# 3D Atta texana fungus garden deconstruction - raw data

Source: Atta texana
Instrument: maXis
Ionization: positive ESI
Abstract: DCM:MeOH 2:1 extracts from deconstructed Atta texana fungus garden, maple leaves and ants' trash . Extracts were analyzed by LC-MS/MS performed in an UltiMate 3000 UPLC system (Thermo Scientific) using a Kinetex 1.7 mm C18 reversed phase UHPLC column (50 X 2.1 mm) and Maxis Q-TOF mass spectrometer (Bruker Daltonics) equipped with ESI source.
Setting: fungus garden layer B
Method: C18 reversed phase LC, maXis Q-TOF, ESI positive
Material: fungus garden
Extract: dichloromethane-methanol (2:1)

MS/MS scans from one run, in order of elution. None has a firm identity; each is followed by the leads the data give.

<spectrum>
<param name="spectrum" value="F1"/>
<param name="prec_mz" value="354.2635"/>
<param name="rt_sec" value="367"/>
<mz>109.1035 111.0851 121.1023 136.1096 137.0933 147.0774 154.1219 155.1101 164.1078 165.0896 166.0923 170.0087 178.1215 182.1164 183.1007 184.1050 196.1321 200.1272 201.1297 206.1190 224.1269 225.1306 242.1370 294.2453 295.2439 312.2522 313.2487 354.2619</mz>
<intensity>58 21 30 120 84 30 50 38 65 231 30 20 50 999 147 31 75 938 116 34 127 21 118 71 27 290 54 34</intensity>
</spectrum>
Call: The ion is C20H36NO4+. This scan alone may not settle the call.

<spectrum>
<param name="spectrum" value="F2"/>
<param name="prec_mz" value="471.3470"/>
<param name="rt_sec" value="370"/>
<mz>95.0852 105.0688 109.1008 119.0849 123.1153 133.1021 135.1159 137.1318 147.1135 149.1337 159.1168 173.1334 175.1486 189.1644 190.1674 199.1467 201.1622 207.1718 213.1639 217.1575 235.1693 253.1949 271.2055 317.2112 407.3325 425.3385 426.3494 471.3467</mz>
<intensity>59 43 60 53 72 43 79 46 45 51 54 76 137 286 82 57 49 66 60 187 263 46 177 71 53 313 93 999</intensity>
<annotation>"C7H11+" "" "C8H13+" "C9H11+" "" "" "C10H15+" "C10H17+" "" "" "C12H15+" "" "C13H19+" "C14H21+" "" "" "" "" "C16H21+" "C15H21O+" "C15H23O2+" "C19H25+" "C19H27O+" "C20H29O3+" "C29H43O+ (loss of CH2O2 + H2O)" "" "C29H46O2+•" "C30H47O4+ precursor"</annotation>
</spectrum>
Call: [M+H]+ of C30H46O4, probably enoxolone, CC1(C(=O)O)CCC2(C)CCC3(C)C(=CC(=O)C4C5(C)CCC(O)C(C)(C)C5CCC43C)C2C1.
Chance of each structure for C30H46O4 [M+H]+: enoxolone, CC1(C(=O)O)CCC2(C)CCC3(C)C(=CC(=O)C4C5(C)CCC(O)C(C)(C)C5CCC43C)C2C1: 86%; not listed: 14%

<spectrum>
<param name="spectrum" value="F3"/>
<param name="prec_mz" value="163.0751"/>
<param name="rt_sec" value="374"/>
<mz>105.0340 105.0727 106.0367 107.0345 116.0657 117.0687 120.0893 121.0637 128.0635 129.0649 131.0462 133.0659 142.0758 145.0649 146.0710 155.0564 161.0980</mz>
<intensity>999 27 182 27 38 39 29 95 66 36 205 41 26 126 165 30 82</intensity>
<annotation>"C7H5O+ (loss of C3H6O)" "" "" "" "" "" "" "C8H9O+ (loss of C2H2O)" "" "" "" "" "" "C10H9O+ (loss of H2O)" "" "" ""</annotation>
</spectrum>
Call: C10H11O2+; most likely C10H10O2 as [M+H]+. No structure assigned. This scan alone may not settle the call.
Chance of each structure for C10H10O2 [M+H]+: Benzoylacetone, CC(=O)CC(=O)c1ccccc1: 44%; Allyl benzoate, C=CCOC(=O)c1ccccc1: 9%; 1-ethyl-3-phenyl-2,4-dioxabicyclo[1.1.0]butane, CCC12OC1(c1ccccc1)O2: 3%; not listed: 44%

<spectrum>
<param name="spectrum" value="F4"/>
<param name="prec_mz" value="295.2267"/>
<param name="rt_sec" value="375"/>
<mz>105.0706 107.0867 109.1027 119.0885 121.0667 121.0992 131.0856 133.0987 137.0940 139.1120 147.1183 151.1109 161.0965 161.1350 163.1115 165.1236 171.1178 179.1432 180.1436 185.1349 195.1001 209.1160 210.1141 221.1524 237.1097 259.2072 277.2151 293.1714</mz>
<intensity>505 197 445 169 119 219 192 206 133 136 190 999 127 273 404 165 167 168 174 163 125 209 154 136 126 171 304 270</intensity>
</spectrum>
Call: The ion is C18H31O3+.

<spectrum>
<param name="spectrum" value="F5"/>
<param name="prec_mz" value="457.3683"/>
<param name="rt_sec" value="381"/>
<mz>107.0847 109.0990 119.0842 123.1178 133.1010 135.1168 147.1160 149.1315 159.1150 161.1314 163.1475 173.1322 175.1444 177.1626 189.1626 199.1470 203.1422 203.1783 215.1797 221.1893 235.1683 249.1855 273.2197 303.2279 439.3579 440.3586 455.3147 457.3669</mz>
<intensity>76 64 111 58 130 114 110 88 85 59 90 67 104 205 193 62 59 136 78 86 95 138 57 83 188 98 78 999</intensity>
<annotation>"C8H11+" "" "" "" "C10H13+" "C10H15+" "C11H15+" "C11H17+" "" "C12H17+" "C12H19+" "C13H17+" "" "" "" "C15H19+" "C14H19O+" "C15H23+" "C16H23+" "C15H25O+" "C15H23O2+" "C16H25O2+" "C19H29O+" "" "C30H47O2+ (loss of H2O)" "" "" "C30H49O3+ precursor"</annotation>
</spectrum>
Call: The ion is C30H49O3+.

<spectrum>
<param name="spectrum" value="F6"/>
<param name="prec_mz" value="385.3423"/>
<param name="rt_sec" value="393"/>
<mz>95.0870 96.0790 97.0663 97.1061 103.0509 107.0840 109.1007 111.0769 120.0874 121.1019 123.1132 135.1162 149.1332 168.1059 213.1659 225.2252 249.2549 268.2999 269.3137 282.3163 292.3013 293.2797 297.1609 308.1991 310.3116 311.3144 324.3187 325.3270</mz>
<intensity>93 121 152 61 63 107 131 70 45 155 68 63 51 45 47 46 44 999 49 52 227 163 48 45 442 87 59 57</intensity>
<annotation>"" "" "" "" "C3H7N2O2+" "" "C8H13+" "" "" "C9H13+" "" "C10H15+" "C11H17+" "" "" "" "" "C18H38N+" "" "C19H40N+" "" "" "" "" "C20H40NO+ (loss of C2H5NO2)" "" "" ""</annotation>
</spectrum>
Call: Ion formula probably C22H45N2O3+. This scan alone may not settle the call.

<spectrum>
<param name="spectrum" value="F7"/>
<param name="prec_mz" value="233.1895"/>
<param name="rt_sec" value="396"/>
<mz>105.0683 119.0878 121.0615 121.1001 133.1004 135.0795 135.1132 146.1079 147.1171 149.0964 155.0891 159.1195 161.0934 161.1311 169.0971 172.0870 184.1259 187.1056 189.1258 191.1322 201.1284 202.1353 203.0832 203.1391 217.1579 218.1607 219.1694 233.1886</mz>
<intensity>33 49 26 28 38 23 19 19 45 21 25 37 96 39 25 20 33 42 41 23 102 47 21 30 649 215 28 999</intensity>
<annotation>"" "" "" "C9H13+" "C10H13+" "" "" "" "C11H15+ (loss of C5H10O)" "" "" "" "" "" "" "" "" "" "" "" "" "" "" "" "C15H21O+ (loss of CH4)" "" "" "C16H25O+ precursor"</annotation>
</spectrum>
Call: C16H25O+; most likely C16H24O as [M+H]+. No structure assigned. This scan alone may not settle the call.

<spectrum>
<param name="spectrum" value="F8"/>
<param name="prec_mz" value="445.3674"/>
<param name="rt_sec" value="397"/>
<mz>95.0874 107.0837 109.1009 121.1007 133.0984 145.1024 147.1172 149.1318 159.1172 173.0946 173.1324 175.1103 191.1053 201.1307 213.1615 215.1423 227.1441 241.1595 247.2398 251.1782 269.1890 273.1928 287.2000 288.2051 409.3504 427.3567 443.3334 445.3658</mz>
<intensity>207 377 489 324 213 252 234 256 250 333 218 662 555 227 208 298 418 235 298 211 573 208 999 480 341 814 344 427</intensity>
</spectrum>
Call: The ion is C29H49O3+. This scan alone may not settle the call.

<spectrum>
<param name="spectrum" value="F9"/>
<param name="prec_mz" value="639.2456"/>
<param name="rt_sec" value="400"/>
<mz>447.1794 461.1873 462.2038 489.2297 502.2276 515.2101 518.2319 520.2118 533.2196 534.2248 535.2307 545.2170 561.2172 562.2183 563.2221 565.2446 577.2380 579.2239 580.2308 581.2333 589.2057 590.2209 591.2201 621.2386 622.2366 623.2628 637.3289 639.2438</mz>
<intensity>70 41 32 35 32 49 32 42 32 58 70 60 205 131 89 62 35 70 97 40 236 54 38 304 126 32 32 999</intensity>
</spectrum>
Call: C35H35N4O8+; most likely C35H34N4O8 as [M+H]+. No structure assigned.

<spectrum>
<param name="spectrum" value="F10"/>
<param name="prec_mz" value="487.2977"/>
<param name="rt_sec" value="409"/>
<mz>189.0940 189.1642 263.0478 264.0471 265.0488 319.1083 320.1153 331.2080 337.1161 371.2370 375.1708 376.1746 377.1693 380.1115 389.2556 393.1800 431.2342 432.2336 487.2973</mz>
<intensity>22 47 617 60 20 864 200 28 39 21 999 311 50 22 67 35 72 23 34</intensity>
<annotation>"" "C14H21+" "" "" "" "C17H20O4P+" "C17H21O4P+•" "" "" "" "C21H28O4P+" "" "" "" "" "" "C25H36O4P+ (loss of C4H8)" "" "C29H44O4P+ precursor"</annotation>
</spectrum>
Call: [M+H]+ of C29H43O4P; best candidate, uncertain: CC(C)(C)c1cc2c(c(C(C)(C)C)c1)OP(=O)(O)Oc1c(cc(C(C)(C)C)cc1C(C)(C)C)C2.
Chance of each structure for C29H43O4P [M+H]+: CC(C)(C)c1cc2c(c(C(C)(C)C)c1)OP(=O)(O)Oc1c(cc(C(C)(C)C)cc1C(C)(C)C)C2: 56%; not listed: 44%

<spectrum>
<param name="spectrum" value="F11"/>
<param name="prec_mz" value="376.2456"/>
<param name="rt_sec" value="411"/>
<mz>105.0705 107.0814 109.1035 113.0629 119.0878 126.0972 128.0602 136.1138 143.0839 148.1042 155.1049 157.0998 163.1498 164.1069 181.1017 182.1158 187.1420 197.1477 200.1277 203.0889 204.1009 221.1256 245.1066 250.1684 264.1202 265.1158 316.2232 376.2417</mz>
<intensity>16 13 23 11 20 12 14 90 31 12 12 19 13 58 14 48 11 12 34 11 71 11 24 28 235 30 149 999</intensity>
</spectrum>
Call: Low-mass fragments fit 164.1069 C10H14NO+, 107.0814 C3H11N2O2+, 105.0705 C8H9+. Formula: undetermined. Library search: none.

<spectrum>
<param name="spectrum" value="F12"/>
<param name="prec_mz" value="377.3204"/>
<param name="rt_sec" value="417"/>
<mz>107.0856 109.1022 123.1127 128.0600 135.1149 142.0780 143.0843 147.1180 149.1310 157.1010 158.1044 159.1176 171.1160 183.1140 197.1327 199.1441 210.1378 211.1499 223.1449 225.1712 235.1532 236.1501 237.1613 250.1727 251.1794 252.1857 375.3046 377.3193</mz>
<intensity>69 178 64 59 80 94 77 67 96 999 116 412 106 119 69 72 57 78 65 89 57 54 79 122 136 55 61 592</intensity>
<annotation>"C8H11+" "" "" "" "" "" "" "" "" "C12H13+" "" "C12H15+" "C13H15+" "" "C15H17+" "" "" "" "" "" "" "" "" "" "C19H23+" "" "" "C28H41+ precursor"</annotation>
</spectrum>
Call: Ion formula probably C28H41+. Another ion of the same compound would help confirm this.

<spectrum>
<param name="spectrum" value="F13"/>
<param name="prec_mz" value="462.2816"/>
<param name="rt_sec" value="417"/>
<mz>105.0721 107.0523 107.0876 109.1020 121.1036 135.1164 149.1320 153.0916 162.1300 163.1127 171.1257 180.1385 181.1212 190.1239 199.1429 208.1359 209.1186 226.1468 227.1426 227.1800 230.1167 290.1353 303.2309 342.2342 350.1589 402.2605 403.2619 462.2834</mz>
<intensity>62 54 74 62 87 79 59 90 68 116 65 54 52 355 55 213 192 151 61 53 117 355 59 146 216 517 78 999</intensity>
<annotation>"" "" "" "C8H13+" "" "C10H15+" "C11H17+" "C9H13O2+" "" "" "" "C11H18NO+" "C11H17O2+" "" "" "" "" "" "C16H19O+" "C17H23+" "C14H16NO2+" "C14H21NNaO4+" "C20H31O2+" "" "C16H25NNaO6+" "C22H37NNaO4+ (loss of C2H4O2)" "" "C24H41NNaO6+ precursor"</annotation>
</spectrum>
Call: Ion formula probably C24H41NNaO6+. This scan alone may not settle the call.

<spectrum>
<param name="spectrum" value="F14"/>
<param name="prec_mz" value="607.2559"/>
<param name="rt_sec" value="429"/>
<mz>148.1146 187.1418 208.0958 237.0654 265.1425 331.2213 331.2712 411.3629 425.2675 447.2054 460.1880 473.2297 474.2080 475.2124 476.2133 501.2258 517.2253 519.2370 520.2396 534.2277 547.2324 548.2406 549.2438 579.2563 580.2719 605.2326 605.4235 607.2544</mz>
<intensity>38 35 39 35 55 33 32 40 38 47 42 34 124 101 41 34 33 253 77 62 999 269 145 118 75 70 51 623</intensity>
<annotation>"" "" "" "" "C15H21O4+" "" "" "" "" "C30H27N2O2+" "" "" "C32H28NO3+" "C30H27N4O2+" "" "" "" "C32H31N4O3+ (loss of C3H4O3)" "" "C34H32NO5+ (loss of CH3N3O)" "C33H31N4O4+ (loss of C2H4O2)" "" "" "" "" "" "" "C35H35N4O6+ precursor"</annotation>
</spectrum>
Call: Ion formula probably C35H35N4O6+. This scan alone may not settle the call.

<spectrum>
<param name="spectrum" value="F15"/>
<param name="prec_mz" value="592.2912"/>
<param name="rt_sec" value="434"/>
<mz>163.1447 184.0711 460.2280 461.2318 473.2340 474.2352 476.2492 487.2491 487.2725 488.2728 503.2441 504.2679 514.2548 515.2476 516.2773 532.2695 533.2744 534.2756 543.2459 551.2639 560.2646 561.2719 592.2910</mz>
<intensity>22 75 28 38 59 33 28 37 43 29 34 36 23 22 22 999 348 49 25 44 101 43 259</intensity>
<annotation>"" "C7H10N3O3+" "" "" "C31H29N4O+" "" "" "" "" "" "" "" "" "" "" "C33H34N5O2+ (loss of C2H4O2)" "" "" "" "C33H35N4O4+ (loss of C2H3N)" "C34H34N5O3+ (loss of CH4O)" "" "C35H38N5O4+ precursor"</annotation>
</spectrum>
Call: C35H38N5O4+; most likely C35H37N5O4 as [M+H]+. No structure assigned. Class: Tetrapyrroles and derivatives.

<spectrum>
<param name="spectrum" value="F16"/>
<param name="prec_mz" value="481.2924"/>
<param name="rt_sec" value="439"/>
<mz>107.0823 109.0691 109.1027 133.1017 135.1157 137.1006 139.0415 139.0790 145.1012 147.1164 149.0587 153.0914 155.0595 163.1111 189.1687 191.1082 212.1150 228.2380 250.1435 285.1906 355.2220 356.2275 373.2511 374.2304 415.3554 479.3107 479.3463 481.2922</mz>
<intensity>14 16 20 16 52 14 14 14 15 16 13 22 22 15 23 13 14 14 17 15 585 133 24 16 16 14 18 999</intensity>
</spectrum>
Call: Ion formula probably C28H42NaO5+. This scan alone may not settle the call.

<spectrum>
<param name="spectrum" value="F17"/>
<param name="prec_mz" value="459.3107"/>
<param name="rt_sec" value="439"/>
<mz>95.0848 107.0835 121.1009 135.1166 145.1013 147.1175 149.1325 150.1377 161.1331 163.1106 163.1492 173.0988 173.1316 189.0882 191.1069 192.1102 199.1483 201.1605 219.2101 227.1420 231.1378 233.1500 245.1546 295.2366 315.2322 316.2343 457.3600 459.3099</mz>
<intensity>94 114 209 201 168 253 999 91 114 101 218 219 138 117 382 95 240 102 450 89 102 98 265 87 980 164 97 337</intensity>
<annotation>"C7H11+" "" "C9H13+" "C10H15+" "C11H13+" "C11H15+" "C11H17+" "" "C12H17+" "C11H15O+" "" "" "C13H17+" "" "C12H15O2+" "" "C15H19+" "" "C16H27+" "C16H19O+" "C15H19O2+" "" "C16H21O2+" "" "C21H31O2+" "" "" "C28H43O5+ precursor"</annotation>
</spectrum>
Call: C28H43O5+; most likely C28H42O5 as [M+H]+. No structure assigned.
Chance of each structure for C28H42O5 [M+H]+: Chaxine B, CC(C)C(C)C=CC(C)C1CCC2C(=CC(=O)OC3(C)CCC(O)CC3=O)C(=O)CCC21C: 19%; not listed: 81%

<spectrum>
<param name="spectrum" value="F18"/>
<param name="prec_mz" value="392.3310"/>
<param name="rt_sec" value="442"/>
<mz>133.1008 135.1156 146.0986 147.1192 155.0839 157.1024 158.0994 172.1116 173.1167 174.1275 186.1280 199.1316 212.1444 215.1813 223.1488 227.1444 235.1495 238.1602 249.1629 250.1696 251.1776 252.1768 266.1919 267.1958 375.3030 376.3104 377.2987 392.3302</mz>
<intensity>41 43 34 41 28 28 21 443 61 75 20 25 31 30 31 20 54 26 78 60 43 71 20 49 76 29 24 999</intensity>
<annotation>"C10H13+" "" "" "" "" "" "" "C12H14N+" "" "C12H16N+" "C13H16N+" "" "" "" "C17H19+" "" "" "" "C19H21+" "" "" "" "" "" "C28H39+ (loss of NH3)" "" "" "C28H42N+ precursor"</annotation>
</spectrum>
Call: Ion formula probably C28H42N+. This scan alone may not settle the call.

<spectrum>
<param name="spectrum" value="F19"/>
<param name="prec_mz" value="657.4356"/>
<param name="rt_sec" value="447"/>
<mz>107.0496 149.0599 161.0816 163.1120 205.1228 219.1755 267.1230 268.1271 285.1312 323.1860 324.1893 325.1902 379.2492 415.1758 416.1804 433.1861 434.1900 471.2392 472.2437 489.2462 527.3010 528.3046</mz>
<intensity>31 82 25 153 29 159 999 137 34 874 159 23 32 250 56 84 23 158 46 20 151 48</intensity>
<annotation>"" "C9H9O2+" "" "C11H15O+" "" "" "C14H19O5+" "" "" "C18H27O5+" "" "" "" "C23H27O7+" "" "C23H29O8+" "" "C27H35O7+" "" "" "C31H43O7+" ""</annotation>
</spectrum>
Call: [M+H]+ of C39H60O8; best candidate, uncertain: CC(C)(C)c1cc(CCC(=O)OCC(CO)(CO)COC(=O)CCc2cc(C(C)(C)C)c(O)c(C(C)(C)C)c2)cc(C(C)(C)C)c1O.
Chance of each structure for C39H60O8 [M+H]+: CC(C)(C)c1cc(CCC(=O)OCC(CO)(CO)COC(=O)CCc2cc(C(C)(C)C)c(O)c(C(C)(C)C)c2)cc(C(C)(C)C)c1O: 65%; CC(C)(C)c1cc(CCC(=O)OCC(C)(COC(=O)CCc2cc(C(C)(C)C)c(O)c(C(C)(C)C)c2)C(O)O)cc(C(C)(C)C)c1O: 7%; not listed: 28%
